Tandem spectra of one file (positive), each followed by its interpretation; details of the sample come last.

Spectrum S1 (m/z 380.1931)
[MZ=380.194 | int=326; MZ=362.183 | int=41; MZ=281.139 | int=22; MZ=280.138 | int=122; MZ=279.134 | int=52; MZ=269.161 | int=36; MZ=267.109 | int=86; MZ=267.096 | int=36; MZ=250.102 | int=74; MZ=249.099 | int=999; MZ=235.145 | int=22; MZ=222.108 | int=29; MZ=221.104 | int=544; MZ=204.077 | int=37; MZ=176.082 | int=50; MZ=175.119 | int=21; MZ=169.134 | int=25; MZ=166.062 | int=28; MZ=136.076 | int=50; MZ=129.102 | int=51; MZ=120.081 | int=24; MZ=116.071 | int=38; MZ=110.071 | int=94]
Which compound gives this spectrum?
Ion C17H26N5O5+, likely [M+H]+ of C17H25N5O5; structure open. Class: Polypeptides. Confidence 0.86. Observed at 100 s.
Peak formulas, by exact mass: 110.071 C5H8N3+; 136.076 C8H10NO+; 176.082 C9H10N3O+; 221.104 C10H13N4O2+ (C7H13NO3 lost); 249.099 C11H13N4O3+ (C6H13NO2 lost); 267.109 C11H15N4O4+ (C6H11NO lost); 279.134 C14H19N2O4+ (C3H7N3O lost); 362.183 C17H24N5O4+ (H2O lost); 380.194 C17H26N5O5+ (precursor)

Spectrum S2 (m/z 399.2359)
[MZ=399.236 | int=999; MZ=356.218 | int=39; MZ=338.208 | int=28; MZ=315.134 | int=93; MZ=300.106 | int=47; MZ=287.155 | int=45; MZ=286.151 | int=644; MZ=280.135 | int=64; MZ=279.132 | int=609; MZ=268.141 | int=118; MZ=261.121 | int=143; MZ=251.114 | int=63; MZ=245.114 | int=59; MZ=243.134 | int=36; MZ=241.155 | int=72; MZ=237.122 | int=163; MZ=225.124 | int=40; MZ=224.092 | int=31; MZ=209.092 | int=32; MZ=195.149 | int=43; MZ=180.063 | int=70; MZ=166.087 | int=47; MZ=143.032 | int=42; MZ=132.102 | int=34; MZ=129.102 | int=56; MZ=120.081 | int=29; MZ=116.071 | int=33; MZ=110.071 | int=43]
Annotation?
Tentative composition C17H31N6O5+. Confidence 0.64. Observed at 108 s.
Peak formulas, by exact mass: 110.071 C5H8N3+; 116.071 C5H10NO2+; 132.102 C6H14NO2+; 166.087 C9H12NO2+; 195.149 C11H19N2O+; 209.092 C10H13N2O3+ (C7H18N4O2 lost); 224.092 C11H14NO4+ (C6H17N5O lost); 225.124 C11H17N2O3+ (C6H14N4O2 lost); 237.122 C10H15N5O2+•; 241.155 C12H21N2O3+ (C5H10N4O2 lost); 243.134 C11H19N2O4+ (C6H12N4O lost); 245.114 C10H17N2O5+ (C7H14N4 lost); 251.114 C11H15N4O3+ (C6H16N2O2 lost); 268.141 C11H18N5O3+ (C6H13NO2 lost); 279.132 C12H17N5O3+•; 286.151 C11H20N5O4+ (C6H11NO lost); 399.236 C17H31N6O5+ (precursor)

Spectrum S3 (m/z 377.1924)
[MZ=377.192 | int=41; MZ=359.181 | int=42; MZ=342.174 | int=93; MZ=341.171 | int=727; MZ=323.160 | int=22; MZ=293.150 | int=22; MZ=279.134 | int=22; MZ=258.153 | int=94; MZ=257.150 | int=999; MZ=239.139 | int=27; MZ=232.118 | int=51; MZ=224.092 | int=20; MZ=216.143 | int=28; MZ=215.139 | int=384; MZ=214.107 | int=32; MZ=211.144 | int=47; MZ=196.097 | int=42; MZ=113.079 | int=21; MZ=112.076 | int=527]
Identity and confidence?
Ion C16H29N2O8+, likely [M+H]+ of C16H28N2O8; structure open. Confidence 0.77. Observed at 107 s.
Peak formulas, by exact mass: 112.076 C6H10NO+; 196.097 C10H14NO3+ (C6H15NO5 lost); 211.144 C11H19N2O2+ (C5H10O6 lost); 215.139 C10H19N2O3+ (C6H10O5 lost); 232.118 C10H18NO5+ (C6H11NO3 lost); 257.150 C12H21N2O4+ (C4H8O4 lost); 341.171 C16H25N2O6+ (2 H2O lost); 359.181 C16H27N2O7+ (H2O lost); 377.192 C16H29N2O8+ (precursor)

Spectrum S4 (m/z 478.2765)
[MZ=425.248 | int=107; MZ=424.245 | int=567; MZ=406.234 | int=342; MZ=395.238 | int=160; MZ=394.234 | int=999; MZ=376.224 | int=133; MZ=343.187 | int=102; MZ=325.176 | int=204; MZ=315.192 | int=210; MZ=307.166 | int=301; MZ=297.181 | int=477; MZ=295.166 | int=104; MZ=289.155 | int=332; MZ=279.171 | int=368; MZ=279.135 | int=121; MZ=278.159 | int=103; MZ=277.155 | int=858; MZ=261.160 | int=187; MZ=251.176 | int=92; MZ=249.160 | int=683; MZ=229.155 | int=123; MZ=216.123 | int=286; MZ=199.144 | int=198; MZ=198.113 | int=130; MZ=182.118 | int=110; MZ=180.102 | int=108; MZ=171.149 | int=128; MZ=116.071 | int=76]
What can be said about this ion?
Ion C21H40N3O9+, likely [M+H]+ of C21H39N3O9; structure open. Confidence 0.72. Observed at 99 s.
Chance of each structure for C21H39N3O9 [M+H]+: 0.12 CC(C)C(NC(=O)C(NC(=O)C(NCC(=O)C(O)C(O)C(O)CO)C(C)C)C(C)C)C(=O)O (in silico); 0.88 none of these
Peak formulas, by exact mass: 116.071 C5H10NO2+; 171.149 C9H19N2O+; 180.102 C10H14NO2+; 182.118 C10H16NO2+; 198.113 C10H16NO3+; 199.144 C10H19N2O2+; 216.123 C10H18NO4+; 229.155 C11H21N2O3+; 249.160 C14H21N2O2+; 251.176 C14H23N2O2+; 261.160 C15H21N2O2+; 297.181 C15H25N2O4+ (C6H15NO5 lost); 315.192 C15H27N2O5+ (C6H13NO4 lost); 343.187 C16H27N2O6+ (C5H13NO3 lost); 376.224 C20H30N3O4+ (CH10O5 lost); 394.234 C20H32N3O5+ (CH8O4 lost); 406.234 C21H32N3O5+ (H8O4 lost); 424.245 C21H34N3O6+ (3 H2O lost)

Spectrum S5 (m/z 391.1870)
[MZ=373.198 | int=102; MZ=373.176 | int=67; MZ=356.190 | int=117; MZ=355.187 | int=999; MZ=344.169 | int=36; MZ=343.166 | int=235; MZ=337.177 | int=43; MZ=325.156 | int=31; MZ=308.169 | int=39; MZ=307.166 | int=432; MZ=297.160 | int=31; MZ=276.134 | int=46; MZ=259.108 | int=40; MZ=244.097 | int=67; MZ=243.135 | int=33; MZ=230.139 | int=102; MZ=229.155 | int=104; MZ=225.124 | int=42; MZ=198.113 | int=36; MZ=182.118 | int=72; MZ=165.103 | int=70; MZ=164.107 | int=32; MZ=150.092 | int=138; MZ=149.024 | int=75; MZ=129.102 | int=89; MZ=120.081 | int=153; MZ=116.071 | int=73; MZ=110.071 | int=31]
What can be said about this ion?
Tentative composition C20H27N2O6+. Observed at 100 s.

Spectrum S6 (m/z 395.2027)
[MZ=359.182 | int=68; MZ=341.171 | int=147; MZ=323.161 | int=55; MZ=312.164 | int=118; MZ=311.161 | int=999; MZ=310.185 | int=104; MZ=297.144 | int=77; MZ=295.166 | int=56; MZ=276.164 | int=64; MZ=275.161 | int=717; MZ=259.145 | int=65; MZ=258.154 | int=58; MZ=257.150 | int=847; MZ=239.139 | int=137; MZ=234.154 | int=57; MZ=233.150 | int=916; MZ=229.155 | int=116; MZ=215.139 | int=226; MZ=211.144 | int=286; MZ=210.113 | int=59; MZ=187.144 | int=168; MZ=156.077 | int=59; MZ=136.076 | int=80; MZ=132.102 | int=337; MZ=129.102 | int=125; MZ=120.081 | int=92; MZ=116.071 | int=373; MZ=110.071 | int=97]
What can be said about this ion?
Tentative composition C16H31N2O9+. Confidence 0.53. Observed at 98 s.
Peak formulas, by exact mass: 116.071 C5H10NO2+; 132.102 C6H14NO2+; 136.076 C8H10NO+; 187.144 C9H19N2O2+; 210.113 C11H16NO3+ (C5H15NO6 lost); 211.144 C11H19N2O2+ (C5H12O7 lost); 215.139 C10H19N2O3+ (C6H12O6 lost); 229.155 C11H21N2O3+ (C5H10O6 lost); 233.150 C10H21N2O4+ (C6H10O5 lost); 257.150 C12H21N2O4+ (C4H10O5 lost); 259.145 C15H19N2O2+ (CH12O7 lost); 275.161 C12H23N2O5+ (C4H8O4 lost); 295.166 C15H23N2O4+ (CH8O5 lost); 297.144 C14H21N2O5+ (C2H10O4 lost); 310.185 C13H28NO7+ (C3H3NO2 lost); 311.161 C15H23N2O5+ (CH8O4 lost); 323.161 C16H23N2O5+ (H8O4 lost); 341.171 C16H25N2O6+ (3 H2O lost); 359.182 C16H27N2O7+ (2 H2O lost)

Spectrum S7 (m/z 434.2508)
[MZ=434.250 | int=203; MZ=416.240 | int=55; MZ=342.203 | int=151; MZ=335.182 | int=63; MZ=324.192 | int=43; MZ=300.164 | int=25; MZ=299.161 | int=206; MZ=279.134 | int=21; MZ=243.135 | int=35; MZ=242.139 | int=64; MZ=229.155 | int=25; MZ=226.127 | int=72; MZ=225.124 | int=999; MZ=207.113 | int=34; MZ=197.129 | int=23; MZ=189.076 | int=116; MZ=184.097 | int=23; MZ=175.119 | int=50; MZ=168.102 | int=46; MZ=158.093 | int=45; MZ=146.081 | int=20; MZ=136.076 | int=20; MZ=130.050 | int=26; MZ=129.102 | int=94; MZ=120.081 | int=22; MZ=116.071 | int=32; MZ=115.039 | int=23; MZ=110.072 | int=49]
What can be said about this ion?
Tentative composition C19H36N3O8+. Confidence 0.67. Observed at 101 s.
Peak formulas, by exact mass: 110.072 C5H8N3+; 158.093 C6H12N3O2+; 168.102 C9H14NO2+; 189.076 C8H13O5+; 225.124 C11H17N2O3+; 242.139 C12H20NO4+ (C7H16N2O4 lost); 299.161 C14H23N2O5+ (C5H13NO3 lost); 324.192 C16H26N3O4+ (C3H10O4 lost); 335.182 C14H27N2O7+ (C5H9NO lost); 342.203 C16H28N3O5+ (C3H8O3 lost); 416.240 C19H34N3O7+ (H2O lost); 434.250 C19H36N3O8+ (precursor)

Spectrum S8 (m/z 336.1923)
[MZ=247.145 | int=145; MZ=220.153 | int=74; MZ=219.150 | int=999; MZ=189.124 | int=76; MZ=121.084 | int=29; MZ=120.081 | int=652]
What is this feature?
Tentatively Phe-Val-Ala, CC(NC(=O)C(NC(=O)C(N)Cc1ccccc1)C(C)C)C(=O)O or a related isomer (C17H25N3O4, [M+H]+). Confidence 0.51. Observed at 100 s.
Chance of each structure for C17H25N3O4 [M+H]+: 0.35 Phe-Val-Ala, CC(NC(=O)C(NC(=O)C(N)Cc1ccccc1)C(C)C)C(=O)O; 0.65 none of these
Peak formulas, by exact mass: 189.124 C8H17N2O3+ (C9H9NO lost); 219.150 C13H19N2O+ (C4H7NO3 lost); 247.145 C14H19N2O2+ (C3H7NO2 lost)

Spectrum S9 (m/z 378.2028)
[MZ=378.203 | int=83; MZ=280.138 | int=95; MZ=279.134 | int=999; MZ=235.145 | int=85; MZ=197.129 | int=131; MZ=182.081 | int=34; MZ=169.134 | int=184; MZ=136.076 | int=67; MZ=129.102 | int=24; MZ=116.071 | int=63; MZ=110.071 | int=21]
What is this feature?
Tentatively Val-Pro-Tyr, CC(C)C(N)C(=O)N1CCCC1C(=O)NC(Cc1ccc(O)cc1)C(=O)O or a related isomer (C19H27N3O5, [M+H]+). Class: Carboxylic acids and derivatives. Confidence 0.65. Observed at 101 s.
Chance of each structure for C19H27N3O5 [M+H]+: 0.65 Val-Pro-Tyr, CC(C)C(N)C(=O)N1CCCC1C(=O)NC(Cc1ccc(O)cc1)C(=O)O; 0.35 none of these
Peak formulas, by exact mass: 116.071 C5H10NO2+; 136.076 C8H10NO+; 169.134 C9H17N2O+; 197.129 C10H17N2O2+ (C9H11NO3 lost); 235.145 C13H19N2O2+ (C6H9NO3 lost); 279.134 C14H19N2O4+ (C5H9NO lost); 378.203 C19H28N3O5+ (precursor)

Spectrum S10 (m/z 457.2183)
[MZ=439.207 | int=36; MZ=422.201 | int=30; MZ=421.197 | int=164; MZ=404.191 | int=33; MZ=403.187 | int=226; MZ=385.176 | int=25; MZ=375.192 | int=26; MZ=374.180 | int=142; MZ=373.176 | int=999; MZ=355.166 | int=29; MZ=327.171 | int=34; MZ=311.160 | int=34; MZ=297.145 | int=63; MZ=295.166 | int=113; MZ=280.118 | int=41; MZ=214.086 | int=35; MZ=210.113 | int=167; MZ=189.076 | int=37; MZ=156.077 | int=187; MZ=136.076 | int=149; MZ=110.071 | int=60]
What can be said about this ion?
Ion C21H33N2O9+, likely [M+H]+ of C21H32N2O9; structure open. Class: Carboxylic acids and derivatives. This scan alone may not settle the call. Confidence 0.87. Observed at 96 s.
Peak formulas, by exact mass: 136.076 C8H10NO+; 210.113 C11H16NO3+; 280.118 C14H18NO5+ (C7H15NO4 lost); 295.166 C15H23N2O4+ (C6H10O5 lost); 297.145 C14H21N2O5+ (C7H12O4 lost); 373.176 C20H25N2O5+ (CH8O4 lost); 403.187 C21H27N2O6+ (3 H2O lost); 421.197 C21H29N2O7+ (2 H2O lost)

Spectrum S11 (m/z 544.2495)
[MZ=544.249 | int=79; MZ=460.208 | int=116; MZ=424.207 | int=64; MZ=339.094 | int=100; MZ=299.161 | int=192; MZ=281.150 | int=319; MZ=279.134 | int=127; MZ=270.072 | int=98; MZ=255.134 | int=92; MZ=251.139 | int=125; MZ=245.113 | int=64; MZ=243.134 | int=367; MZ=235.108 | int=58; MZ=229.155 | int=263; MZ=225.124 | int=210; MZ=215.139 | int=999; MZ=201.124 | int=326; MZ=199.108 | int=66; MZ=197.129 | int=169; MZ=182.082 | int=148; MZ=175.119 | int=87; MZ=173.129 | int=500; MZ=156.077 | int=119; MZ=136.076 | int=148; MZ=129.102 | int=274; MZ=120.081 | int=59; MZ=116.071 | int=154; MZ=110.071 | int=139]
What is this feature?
Tentative composition C24H38N3O11+. Confidence 0.88. Observed at 107 s.
Peak formulas, by exact mass: 110.071 C5H8N3+; 116.071 C5H10NO2+; 136.076 C8H10NO+; 156.077 C6H10N3O2+; 173.129 C8H17N2O2+; 182.082 C9H12NO3+; 197.129 C10H17N2O2+; 199.108 C9H15N2O3+; 201.124 C9H17N2O3+; 215.139 C10H19N2O3+; 225.124 C11H17N2O3+; 229.155 C11H21N2O3+; 235.108 C12H15N2O3+; 243.134 C11H19N2O4+; 245.113 C10H17N2O5+; 251.139 C13H19N2O3+; 255.134 C12H19N2O4+; 270.072 C10H12N3O6+; 279.134 C14H19N2O4+; 281.150 C14H21N2O4+; 299.161 C14H23N2O5+; 339.094 C15H17NO8+•; 424.207 C20H30N3O7+ (C4H8O4 lost); 460.208 C23H30N3O7+ (CH8O4 lost); 544.249 C24H38N3O11+ (precursor)

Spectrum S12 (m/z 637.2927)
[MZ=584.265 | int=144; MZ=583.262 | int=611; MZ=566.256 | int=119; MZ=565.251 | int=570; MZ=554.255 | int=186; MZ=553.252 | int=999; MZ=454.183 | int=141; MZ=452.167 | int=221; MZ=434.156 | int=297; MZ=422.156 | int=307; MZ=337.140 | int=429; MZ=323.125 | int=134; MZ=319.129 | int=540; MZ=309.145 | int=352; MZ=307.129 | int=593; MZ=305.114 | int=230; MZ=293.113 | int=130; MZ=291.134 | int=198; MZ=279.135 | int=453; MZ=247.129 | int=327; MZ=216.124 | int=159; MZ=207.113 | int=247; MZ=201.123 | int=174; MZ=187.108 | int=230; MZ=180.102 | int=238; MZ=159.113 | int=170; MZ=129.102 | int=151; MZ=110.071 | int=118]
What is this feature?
Neutral losses: 3 H2O to 583.262. Fragments with one fitting formula: 159.113 C7H15N2O2+, 110.071 C5H8N3+. Formula: undetermined. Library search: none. Observed at 110 s.

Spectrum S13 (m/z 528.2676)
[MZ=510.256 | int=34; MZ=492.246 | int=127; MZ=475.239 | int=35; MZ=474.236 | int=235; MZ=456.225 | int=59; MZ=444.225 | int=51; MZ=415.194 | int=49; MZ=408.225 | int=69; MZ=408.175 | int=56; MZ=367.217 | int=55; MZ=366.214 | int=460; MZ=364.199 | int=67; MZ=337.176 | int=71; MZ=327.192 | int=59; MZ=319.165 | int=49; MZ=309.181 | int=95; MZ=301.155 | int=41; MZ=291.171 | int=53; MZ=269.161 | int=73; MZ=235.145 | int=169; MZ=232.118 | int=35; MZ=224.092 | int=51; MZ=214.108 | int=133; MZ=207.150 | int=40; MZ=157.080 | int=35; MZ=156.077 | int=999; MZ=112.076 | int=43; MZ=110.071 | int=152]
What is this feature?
Ion C23H38N5O9+, likely [M+H]+ of C23H37N5O9; structure open. Confidence 0.80. Observed at 103 s.
Peak formulas, by exact mass: 110.071 C5H8N3+; 156.077 C6H10N3O2+; 207.150 C12H19N2O+; 214.108 C10H16NO4+; 224.092 C11H14NO4+; 235.145 C13H19N2O2+; 269.161 C12H21N4O3+; 291.171 C16H23N2O3+; 301.155 C17H21N2O3+; 309.181 C16H25N2O4+; 319.165 C17H23N2O4+; 327.192 C16H27N2O5+; 337.176 C17H25N2O5+ (C6H13N3O4 lost); 364.199 C17H26N5O4+ (C6H12O5 lost); 366.214 C17H28N5O4+ (C6H10O5 lost); 408.175 C19H26N3O7+ (C4H12N2O2 lost); 408.225 C19H30N5O5+ (C4H8O4 lost); 444.225 C22H30N5O5+ (CH8O4 lost); 474.236 C23H32N5O6+ (3 H2O lost); 492.246 C23H34N5O7+ (2 H2O lost)

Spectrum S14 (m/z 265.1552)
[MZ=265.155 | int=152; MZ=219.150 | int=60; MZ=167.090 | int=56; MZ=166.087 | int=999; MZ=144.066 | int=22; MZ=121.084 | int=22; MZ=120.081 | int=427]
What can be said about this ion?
Tentatively 2-(5-aminopentanoylamino)-3-phenylpropanoic acid, NCCCCC(=O)NC(Cc1ccccc1)C(=O)O or a related isomer (C14H20N2O3, [M+H]+). Class: Carboxylic acids and derivatives. Confidence 0.51. Observed at 106 s.
Chance of each structure for C14H20N2O3 [M+H]+: 0.13 2-(5-aminopentanoylamino)-3-phenylpropanoic acid, NCCCCC(=O)NC(Cc1ccccc1)C(=O)O; 0.11 2-(4-aminopentanoylamino)-3-phenylpropanoic acid, CC(N)CCC(=O)NC(Cc1ccccc1)C(=O)O; 0.04 2-[(4-amino-2-methylbutanoyl)amino]-3-phenylpropanoic acid, CC(CCN)C(=O)NC(Cc1ccccc1)C(=O)O; 0.72 none of these
Peak formulas, by exact mass: 166.087 C9H12NO2+ (C5H9NO lost); 219.150 C13H19N2O+ (CH2O2 lost); 265.155 C14H21N2O3+ (precursor)

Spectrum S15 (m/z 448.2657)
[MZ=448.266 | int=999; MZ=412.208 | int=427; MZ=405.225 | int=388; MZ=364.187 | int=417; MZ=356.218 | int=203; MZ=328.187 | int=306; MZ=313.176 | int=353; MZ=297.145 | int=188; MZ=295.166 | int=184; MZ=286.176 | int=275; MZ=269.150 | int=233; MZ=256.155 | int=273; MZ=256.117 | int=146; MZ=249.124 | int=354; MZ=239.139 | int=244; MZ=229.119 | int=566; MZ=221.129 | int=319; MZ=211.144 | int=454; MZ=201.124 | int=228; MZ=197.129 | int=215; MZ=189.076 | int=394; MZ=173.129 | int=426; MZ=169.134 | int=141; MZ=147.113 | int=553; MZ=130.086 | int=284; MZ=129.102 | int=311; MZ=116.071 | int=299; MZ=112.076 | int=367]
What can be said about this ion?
Candidate ion formulas, none certain: C20H38N3O8+ (90% of fragment height). If right, neutral C20H37N3O8, [M+H]+. If C20H38N3O8+: fragments: 405.225 C18H33N2O8+, 364.187 C18H26N3O5+, 356.218 C17H30N3O5+, 328.187 C15H26N3O5+, 313.176 C15H25N2O5+, 286.176 C13H24N3O4+, 269.150 C13H21N2O4+, 256.155 C13H22NO4+, 239.139 C12H19N2O3+, 229.119 C10H17N2O4+, 221.129 C12H17N2O2+, 211.144 C11H19N2O2+, 201.124 C9H17N2O3+, 197.129 C10H17N2O2+, 189.076 C8H13O5+, 173.129 C8H17N2O2+, 169.134 C9H17N2O+, 147.113 C6H15N2O2+, 130.086 C6H12NO2+, 116.071 C5H10NO2+, 112.076 C6H10NO+. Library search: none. Observed at 101 s.

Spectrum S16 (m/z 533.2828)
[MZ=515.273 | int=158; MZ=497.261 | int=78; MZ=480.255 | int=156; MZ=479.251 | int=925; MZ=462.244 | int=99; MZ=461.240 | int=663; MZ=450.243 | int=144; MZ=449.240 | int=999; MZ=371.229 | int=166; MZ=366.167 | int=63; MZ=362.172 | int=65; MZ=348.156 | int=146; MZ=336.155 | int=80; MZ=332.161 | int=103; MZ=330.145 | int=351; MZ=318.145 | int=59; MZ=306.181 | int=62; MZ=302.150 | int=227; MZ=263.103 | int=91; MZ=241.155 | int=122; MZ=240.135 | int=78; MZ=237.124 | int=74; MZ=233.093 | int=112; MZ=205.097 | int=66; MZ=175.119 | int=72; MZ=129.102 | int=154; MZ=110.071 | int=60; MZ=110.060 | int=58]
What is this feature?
Neutral losses: H2O to 515.273, 3 H2O to 479.251, C6H10O5 to 371.229. Fragments with one fitting formula: 110.071 C5H8N3+, 110.060 C6H8NO+. Candidate ion formulas, none certain: C24H37N8O6+ (92% of fragment height). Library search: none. Observed at 95 s.

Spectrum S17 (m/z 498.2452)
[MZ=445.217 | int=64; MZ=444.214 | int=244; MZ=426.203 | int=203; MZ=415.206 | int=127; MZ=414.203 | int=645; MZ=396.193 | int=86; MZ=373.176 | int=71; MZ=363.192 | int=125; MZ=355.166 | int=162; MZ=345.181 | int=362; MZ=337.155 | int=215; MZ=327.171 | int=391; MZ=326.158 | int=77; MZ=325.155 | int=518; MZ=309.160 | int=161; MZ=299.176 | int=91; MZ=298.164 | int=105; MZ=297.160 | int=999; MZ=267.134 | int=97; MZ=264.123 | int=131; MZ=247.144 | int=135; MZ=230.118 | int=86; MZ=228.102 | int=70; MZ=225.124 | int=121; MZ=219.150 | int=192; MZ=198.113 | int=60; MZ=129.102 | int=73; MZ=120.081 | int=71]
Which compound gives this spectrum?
Neutral losses: 3 H2O to 444.214. Formula: undetermined. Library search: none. Observed at 97 s.

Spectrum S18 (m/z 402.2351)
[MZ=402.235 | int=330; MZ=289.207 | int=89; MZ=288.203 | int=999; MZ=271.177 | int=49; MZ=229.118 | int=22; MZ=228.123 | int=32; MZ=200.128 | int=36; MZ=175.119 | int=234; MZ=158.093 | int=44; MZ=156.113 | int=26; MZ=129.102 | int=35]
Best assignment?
Ion C17H32N5O6+, likely [M+H]+ of C17H31N5O6; structure open. This scan alone may not settle the call. Confidence 0.78. Observed at 101 s.
Peak formulas, by exact mass: 158.093 C6H12N3O2+; 175.119 C6H15N4O2+; 271.177 C12H23N4O3+ (C5H9NO3 lost); 288.203 C12H26N5O3+ (C5H6O3 lost); 402.235 C17H32N5O6+ (precursor)

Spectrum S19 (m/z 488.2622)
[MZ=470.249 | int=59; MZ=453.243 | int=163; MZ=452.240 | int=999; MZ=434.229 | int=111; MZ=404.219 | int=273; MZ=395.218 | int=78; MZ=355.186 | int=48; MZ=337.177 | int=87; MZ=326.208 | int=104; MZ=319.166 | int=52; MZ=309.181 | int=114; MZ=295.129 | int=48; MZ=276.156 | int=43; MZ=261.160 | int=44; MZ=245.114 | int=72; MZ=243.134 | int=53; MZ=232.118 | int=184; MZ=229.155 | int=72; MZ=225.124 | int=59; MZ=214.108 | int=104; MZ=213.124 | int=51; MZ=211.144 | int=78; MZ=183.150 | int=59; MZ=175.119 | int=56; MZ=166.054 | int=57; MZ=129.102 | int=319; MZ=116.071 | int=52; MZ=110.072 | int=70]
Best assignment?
Tentative composition C22H38N3O9+. Confidence 0.53. Observed at 99 s.
Peak formulas, by exact mass: 110.072 C5H8N3+; 116.071 C5H10NO2+; 183.150 C10H19N2O+; 211.144 C11H19N2O2+; 213.124 C10H17N2O3+; 214.108 C10H16NO4+; 225.124 C11H17N2O3+; 229.155 C11H21N2O3+; 232.118 C10H18NO5+; 243.134 C11H19N2O4+; 245.114 C10H17N2O5+; 261.160 C15H21N2O2+; 276.156 C11H22N3O5+; 295.129 C14H19N2O5+ (C8H19NO4 lost); 309.181 C16H25N2O4+ (C6H13NO5 lost); 326.208 C16H28N3O4+ (C6H10O5 lost); 337.177 C17H25N2O5+ (C5H13NO4 lost); 355.186 C17H27N2O6+ (C5H11NO3 lost); 395.218 C20H31N2O6+ (C2H7NO3 lost); 404.219 C21H30N3O5+ (CH8O4 lost); 434.229 C22H32N3O6+ (3 H2O lost); 452.240 C22H34N3O7+ (2 H2O lost); 470.249 C22H36N3O8+ (H2O lost)

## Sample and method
Acquired on: Q Exactive
Study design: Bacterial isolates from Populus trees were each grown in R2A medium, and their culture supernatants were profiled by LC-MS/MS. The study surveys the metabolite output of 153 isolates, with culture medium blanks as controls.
This injection: method: C18 reverse phase, positive mode, Q Exactive; run type: medium control; extract: methanol-water (1:1)
Project: Populus trees 153 microbial isolates
